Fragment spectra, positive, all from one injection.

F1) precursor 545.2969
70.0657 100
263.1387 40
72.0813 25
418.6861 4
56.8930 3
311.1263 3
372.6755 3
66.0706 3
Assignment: C28H41N4O7+; most likely C28H40N4O7 as [M+H]+. No structure assigned. Retention 4.3 min.
Fragment ions: 263.1387 = C14H19N2O3+; 72.0813 = C4H10N+; 70.0657 = C4H8N+

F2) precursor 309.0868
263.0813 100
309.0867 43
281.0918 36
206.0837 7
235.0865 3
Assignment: [M+H]+ of C17H12N2O4, probably Flazin, O=C(O)c1cc2c([nH]c3ccccc32)c(-c2ccc(CO)o2)n1. Retention 3.4 min.
Fragment ions: 309.0867 = precursor; 281.0918 = C16H13N2O3+ (loss of CO); 263.0813 = C16H11N2O2+ (loss of CH2O2)
Structure candidates for C17H12N2O4 [M+H]+, most likely first: Flazin, O=C(O)c1cc2c([nH]c3ccccc32)c(-c2ccc(CO)o2)n1 0.76; not listed 0.24

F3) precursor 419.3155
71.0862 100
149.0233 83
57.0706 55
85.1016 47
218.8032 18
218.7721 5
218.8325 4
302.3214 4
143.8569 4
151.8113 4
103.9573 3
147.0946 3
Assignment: C26H43O4+; most likely C26H42O4 as [M+H]+. No structure assigned. Likely class: Benzene and substituted derivatives. Retention 3.8 min.
Fragment ions: 149.0233 = C8H5O3+; 85.1016 = C6H13+; 71.0862 = C5H11+; 57.0706 = C4H9+
Structure candidates for C26H42O4 [M+H]+, most likely first: Diisononyl phthalate, CC(C)CCCCCCOC(=O)c1ccccc1C(=O)OCCCCCCC(C)C 0.30; Bis(3,5,5-trimethylhexyl) phthalate, CC(CCOC(=O)c1ccccc1C(=O)OCCC(C)CC(C)(C)C)CC(C)(C)C 0.05; bis(2,4-dimethylheptyl) benzene-1,2-dicarboxylate, CCCC(C)CC(C)COC(=O)c1ccccc1C(=O)OCC(C)CC(C)CCC 0.03; not listed 0.62

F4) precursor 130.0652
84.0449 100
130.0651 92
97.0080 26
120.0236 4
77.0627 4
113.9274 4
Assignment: Tentative composition C9H8N+. Much of the strong signal is not assigned to this ion. Retention 3.4 min.

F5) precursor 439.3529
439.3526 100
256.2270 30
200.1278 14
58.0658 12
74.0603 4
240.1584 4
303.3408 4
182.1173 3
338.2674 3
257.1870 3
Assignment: [M+H]+ of C25H46N2O4; best candidate, uncertain: CC1(C)CC2(CC(C)(C)N1)OC1(CCCCCCCCCCC1)N(CC(O)CO)C2=O. Likely class: Azaspirodecane derivatives. Retention 3.8 min.
Fragment ions: 439.3526 = precursor; 257.1870 = C13H25N2O3+; 256.2270 = C15H30NO2+; 200.1278 = C10H18NO3+; 182.1173 = C10H16NO2+; 74.0603 = C3H8NO+; 58.0658 = C3H8N+
Structure candidates for C25H46N2O4 [M+H]+, most likely first: CC1(C)CC2(CC(C)(C)N1)OC1(CCCCCCCCCCC1)N(CC(O)CO)C2=O 0.62; not listed 0.38

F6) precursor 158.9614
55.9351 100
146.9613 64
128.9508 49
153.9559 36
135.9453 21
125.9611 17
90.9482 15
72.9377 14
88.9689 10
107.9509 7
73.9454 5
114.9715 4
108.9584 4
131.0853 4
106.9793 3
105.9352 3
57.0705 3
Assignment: Reads as inorganic or metal-containing ion. Retention 4.2 min.

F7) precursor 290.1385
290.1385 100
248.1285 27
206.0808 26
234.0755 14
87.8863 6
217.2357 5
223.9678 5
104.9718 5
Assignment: C16H20NO4+; most likely C16H19NO4 as [M+H]+. No structure assigned. Retention 4.4 min.
Fragment ions: 290.1385 = precursor; 248.1285 = C14H18NO3+ (loss of C2H2O); 206.0808 = C11H12NO3+ (loss of C5H8O)

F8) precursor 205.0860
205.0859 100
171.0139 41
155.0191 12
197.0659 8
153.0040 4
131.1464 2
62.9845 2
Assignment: Tentative composition C12H13O3+. This ion alone may not settle the call. Retention 4.4 min.

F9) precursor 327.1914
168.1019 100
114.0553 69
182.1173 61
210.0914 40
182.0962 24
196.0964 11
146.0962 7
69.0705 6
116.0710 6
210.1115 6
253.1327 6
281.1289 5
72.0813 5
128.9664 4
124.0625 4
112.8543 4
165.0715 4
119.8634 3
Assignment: Tentative composition C16H27N2O5+. Retention 3.9 min.
Fragment ions: 210.0914 = C14H12NO+; 196.0964 = C10H14NO3+; 182.1173 = C10H16NO2+; 182.0962 = C13H12N+; 168.1019 = C9H14NO2+; 146.0962 = C10H12N+; 116.0710 = C5H10NO2+; 114.0553 = C5H8NO2+; 72.0813 = C4H10N+; 69.0705 = C5H9+

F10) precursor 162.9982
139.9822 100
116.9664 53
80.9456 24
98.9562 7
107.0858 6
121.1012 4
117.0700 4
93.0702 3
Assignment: Reads as inorganic or metal-containing ion. Retention 3.6 min.

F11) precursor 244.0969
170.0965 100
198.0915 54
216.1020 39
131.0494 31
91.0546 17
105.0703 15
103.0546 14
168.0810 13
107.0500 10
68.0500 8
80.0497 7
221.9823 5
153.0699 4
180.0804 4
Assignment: [M+H]+ of C14H13NO3, probably 2-(2-formylpyrrol-1-yl)-3-phenylpropanoic acid, O=Cc1cccn1C(Cc1ccccc1)C(=O)O. Retention 3.9 min.
Fragment ions: 216.1020 = C13H14NO2+ (loss of CO); 198.0915 = C13H12NO+ (loss of CH2O2); 170.0965 = C12H12N+ (loss of C2H2O3); 168.0810 = C12H10N+ (loss of C2H4O3); 131.0494 = C9H7O+; 107.0500 = C7H7O+; 105.0703 = C8H9+; 103.0546 = C8H7+; 91.0546 = C7H7+ benzyl/tropylium; 80.0497 = C5H6N+; 68.0500 = C4H6N+
Structure candidates for C14H13NO3 [M+H]+, most likely first: 2-(2-formylpyrrol-1-yl)-3-phenylpropanoic acid, O=Cc1cccn1C(Cc1ccccc1)C(=O)O 0.71; O=C(O)C1=CCC2C(Cc3ccccc3)C(=O)N12 0.04; not listed 0.25

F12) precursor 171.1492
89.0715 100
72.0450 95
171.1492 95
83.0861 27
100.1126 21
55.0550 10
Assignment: C9H19N2O+; most likely C9H18N2O as [M+H]+. No structure assigned. Retention 4.0 min.
Fragment ions: 171.1492 = precursor; 100.1126 = C6H14N+ (loss of C3H5NO); 89.0715 = C3H9N2O+ (loss of C6H10); 83.0861 = C6H11+ (loss of C3H8N2O); 72.0450 = C3H6NO+ (loss of C6H13N); 55.0550 = C4H7+
Structure candidates for C9H18N2O [M+H]+, most likely first: 3-Cyclohexyl-1,1-dimethylurea, CN(C)C(=O)NC1CCCCC1 0.28; not listed 0.72

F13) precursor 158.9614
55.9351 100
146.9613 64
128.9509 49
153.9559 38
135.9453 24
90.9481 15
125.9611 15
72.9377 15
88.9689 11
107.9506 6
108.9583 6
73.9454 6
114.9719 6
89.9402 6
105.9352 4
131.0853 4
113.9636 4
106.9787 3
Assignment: Reads as inorganic or metal-containing ion. Retention 3.6 min.

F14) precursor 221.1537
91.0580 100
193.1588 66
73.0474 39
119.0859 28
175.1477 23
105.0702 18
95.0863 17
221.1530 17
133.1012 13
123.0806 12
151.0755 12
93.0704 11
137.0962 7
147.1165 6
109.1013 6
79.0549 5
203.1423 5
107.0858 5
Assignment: Ion formula C14H21O2+; adduct and structure open. Retention 4.4 min.
Fragment ions: 221.1530 = precursor; 193.1588 = C13H21O+ (loss of CO); 175.1477 = C13H19+ (loss of CH2O2); 151.0755 = C9H11O2+ (loss of C5H10); 147.1165 = C11H15+ (loss of C3H6O2); 137.0962 = C9H13O+ (loss of C5H8O); 133.1012 = C10H13+ (loss of C4H8O2); 123.0806 = C8H11O+ (loss of C6H10O); 119.0859 = C9H11+; 109.1013 = C8H13+; 107.0858 = C8H11+; 105.0702 = C8H9+; 95.0863 = C7H11+; 93.0704 = C7H9+; 79.0549 = C6H7+

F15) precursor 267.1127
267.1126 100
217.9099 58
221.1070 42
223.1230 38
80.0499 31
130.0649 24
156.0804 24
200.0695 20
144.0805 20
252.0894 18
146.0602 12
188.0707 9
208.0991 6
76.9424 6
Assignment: C16H15N2O2+; most likely C16H14N2O2 as [M+H]+. No structure assigned. Retention 4.3 min.
Fragment ions: 267.1126 = precursor; 252.0894 = C15H12N2O2+•; 223.1230 = C15H15N2+ (loss of CO2); 221.1070 = C15H13N2+ (loss of CH2O2); 208.0991 = C14H12N2+•; 188.0707 = C11H10NO2+ (loss of C5H5N); 156.0804 = C11H10N+; 146.0602 = C9H8NO+; 144.0805 = C10H10N+; 130.0649 = C9H8N+; 80.0499 = C5H6N+
Structure candidates for C16H14N2O2 [M+H]+, most likely first: O=C(O)C1Cc2c([nH]c3ccccc23)C2C=CC=CN12 (in silico) 0.13; not listed 0.87

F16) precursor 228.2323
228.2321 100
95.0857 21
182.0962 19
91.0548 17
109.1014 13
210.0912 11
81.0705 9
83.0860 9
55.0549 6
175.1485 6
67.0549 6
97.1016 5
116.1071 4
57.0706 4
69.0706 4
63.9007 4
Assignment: C14H30NO+; most likely C14H29NO as [M+H]+. No structure assigned. Retention 4.4 min.
Fragment ions: 228.2321 = precursor; 116.1071 = C6H14NO+; 109.1014 = C8H13+; 97.1016 = C7H13+; 95.0857 = C7H11+; 83.0860 = C6H11+; 81.0705 = C6H9+; 69.0706 = C5H9+; 67.0549 = C5H7+; 57.0706 = C4H9+; 55.0549 = C4H7+

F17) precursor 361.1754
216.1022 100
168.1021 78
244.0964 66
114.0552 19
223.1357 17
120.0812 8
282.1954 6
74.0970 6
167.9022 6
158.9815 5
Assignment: Low-mass fragments fit 120.0812 C8H10N+, 114.0552 C5H8NO2+, 74.0970 C4H12N+. Retention 4.0 min.

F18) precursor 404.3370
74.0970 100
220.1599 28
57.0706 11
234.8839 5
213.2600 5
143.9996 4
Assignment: Tentative composition C22H46NO5+. Retention 4.3 min.
Fragment ions: 74.0970 = C4H12N+; 57.0706 = C4H9+

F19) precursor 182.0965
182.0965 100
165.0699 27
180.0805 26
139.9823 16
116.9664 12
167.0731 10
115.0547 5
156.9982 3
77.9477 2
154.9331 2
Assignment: C13H12N+; most likely C13H11N as [M+H]+. No structure assigned. Retention 3.8 min.

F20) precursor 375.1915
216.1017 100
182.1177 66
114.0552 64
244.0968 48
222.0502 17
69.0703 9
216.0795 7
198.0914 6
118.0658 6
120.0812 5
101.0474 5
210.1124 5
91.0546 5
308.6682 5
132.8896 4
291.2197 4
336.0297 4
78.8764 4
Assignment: C20H27N2O5+; most likely C20H26N2O5 as [M+H]+. No structure assigned. Likely class: Carboxylic acids and derivatives. Retention 4.4 min.
Fragment ions: 244.0968 = C14H14NO3+; 216.1017 = C13H14NO2+; 210.1124 = C11H16NO3+; 198.0914 = C13H12NO+; 182.1177 = C10H16NO2+; 120.0812 = C8H10N+; 118.0658 = C8H8N+; 114.0552 = C5H8NO2+; 91.0546 = C7H7+; 69.0703 = C5H9+

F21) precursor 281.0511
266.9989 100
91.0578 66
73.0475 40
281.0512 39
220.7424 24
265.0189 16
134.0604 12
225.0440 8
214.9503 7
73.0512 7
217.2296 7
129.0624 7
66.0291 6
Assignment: Reads as siloxane background ion. Retention 4.0 min.

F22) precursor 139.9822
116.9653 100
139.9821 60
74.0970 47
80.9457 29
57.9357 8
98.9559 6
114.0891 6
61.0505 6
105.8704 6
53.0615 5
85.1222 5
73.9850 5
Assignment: Reads as inorganic or metal-containing ion. Retention 3.5 min.

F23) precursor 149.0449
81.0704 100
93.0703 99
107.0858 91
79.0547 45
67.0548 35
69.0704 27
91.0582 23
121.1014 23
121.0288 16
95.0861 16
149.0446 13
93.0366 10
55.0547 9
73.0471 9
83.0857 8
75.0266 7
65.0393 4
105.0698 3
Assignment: Low-mass fragments fit 79.0547 C6H7+. Retention 4.1 min.

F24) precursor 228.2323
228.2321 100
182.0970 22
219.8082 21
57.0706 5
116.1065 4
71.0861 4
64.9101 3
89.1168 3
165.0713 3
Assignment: Tentative composition C14H30NO+. Retention 3.5 min.

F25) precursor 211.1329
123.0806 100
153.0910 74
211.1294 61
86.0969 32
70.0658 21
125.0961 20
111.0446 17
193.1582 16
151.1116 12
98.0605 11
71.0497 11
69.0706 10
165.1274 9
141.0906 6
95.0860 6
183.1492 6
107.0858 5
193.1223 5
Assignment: Losses from the precursor: C2H4O2 to 151.1116. Low-mass fragments fit 165.1274 C11H17O+, 151.1116 C10H15O+, 125.0961 C8H13O+, 123.0806 C8H11O+, 111.0446 C6H7O2+, 107.0858 C8H11+, 95.0860 C7H11+, 86.0969 C5H12N+, 71.0497 C4H7O+. Possible markers: 86.0969 (leucine or isoleucine immonium). Retention 3.5 min.

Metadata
The study covers: Botrytis cinerea, Bacillus subtilis
MS platform: Q Exactive HF
Method: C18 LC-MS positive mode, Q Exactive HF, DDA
Data set: Botrytis-Bacillus - Interaction
MassIVE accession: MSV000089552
